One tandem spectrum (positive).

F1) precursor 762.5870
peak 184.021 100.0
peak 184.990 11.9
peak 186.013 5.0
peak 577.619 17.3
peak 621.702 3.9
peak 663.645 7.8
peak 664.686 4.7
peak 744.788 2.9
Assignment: Ion formula probably C42H83NO8P+. The selected precursor is its M+2 isotope peak. tR 62.4 min.

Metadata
Organism: Homo sapiens
Mass spectrometer: LTQ Orbitrap Velos
Study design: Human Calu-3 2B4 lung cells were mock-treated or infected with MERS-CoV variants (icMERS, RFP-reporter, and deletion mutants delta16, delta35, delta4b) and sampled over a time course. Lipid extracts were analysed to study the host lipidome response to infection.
Material: Calu-3 2B4 cells
Treatment: MERS-CoV delta35 mutant infection
Method: lipidomics, positive mode
Time: 0 hours
Data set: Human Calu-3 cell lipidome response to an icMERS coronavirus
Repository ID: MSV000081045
